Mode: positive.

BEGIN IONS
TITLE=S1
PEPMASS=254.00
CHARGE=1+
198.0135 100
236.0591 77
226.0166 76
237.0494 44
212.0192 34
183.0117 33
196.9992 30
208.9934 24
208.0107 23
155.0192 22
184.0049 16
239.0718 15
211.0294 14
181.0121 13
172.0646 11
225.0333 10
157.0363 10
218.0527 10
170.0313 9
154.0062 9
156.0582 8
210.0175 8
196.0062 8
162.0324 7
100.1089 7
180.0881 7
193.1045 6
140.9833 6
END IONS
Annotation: Probably not a sample metabolite as such: calcium adduct ion, CaC10H11O3Cl+. (p = 0.54).

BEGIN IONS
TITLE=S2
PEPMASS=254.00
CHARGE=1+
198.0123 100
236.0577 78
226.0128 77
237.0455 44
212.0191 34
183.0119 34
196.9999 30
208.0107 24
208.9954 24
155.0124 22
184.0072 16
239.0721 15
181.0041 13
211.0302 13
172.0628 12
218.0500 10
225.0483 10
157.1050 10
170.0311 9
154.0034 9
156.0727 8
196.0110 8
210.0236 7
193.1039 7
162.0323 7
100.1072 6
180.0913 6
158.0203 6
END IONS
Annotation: Probably not a sample metabolite as such: calcium adduct ion, CaC10H11O3Cl+. (p = 0.54).

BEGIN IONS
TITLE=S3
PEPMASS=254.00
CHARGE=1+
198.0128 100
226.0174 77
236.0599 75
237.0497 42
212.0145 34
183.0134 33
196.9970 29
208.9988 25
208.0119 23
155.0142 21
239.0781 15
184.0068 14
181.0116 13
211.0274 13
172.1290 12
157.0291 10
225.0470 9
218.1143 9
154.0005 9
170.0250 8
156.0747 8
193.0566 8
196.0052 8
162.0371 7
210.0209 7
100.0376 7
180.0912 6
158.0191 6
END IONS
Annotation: Probably not a sample metabolite as such: calcium adduct ion, CaC10H11O3Cl+. (p = 0.54).

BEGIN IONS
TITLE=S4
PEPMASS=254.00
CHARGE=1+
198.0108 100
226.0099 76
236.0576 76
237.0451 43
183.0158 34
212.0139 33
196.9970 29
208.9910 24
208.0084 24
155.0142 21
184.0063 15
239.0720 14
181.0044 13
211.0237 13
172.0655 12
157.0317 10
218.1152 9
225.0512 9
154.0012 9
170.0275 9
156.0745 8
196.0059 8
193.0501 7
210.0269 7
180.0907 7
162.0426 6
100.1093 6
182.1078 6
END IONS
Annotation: Probably not a sample metabolite as such: calcium adduct ion, CaC10H11O3Cl+. (p = 0.54).

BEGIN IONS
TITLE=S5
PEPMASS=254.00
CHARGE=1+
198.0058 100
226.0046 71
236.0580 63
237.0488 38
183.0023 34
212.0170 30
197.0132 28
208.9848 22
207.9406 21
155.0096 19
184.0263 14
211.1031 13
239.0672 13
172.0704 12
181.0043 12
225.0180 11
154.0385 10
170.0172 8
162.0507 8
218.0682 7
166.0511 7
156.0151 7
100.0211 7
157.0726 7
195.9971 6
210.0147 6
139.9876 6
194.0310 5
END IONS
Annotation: Likely metal adduct ion. (p = 0.52).

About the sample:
Organism or sample type: Xenorhabdus nematophila
Instrument: LTQ Velos
This injection: method: LTQ Velos LC-MS/MS
Data set: desferrioxamine Xenorhabdus
Tags: Xenorhabdus, Siderorophore, Desferrioxamine
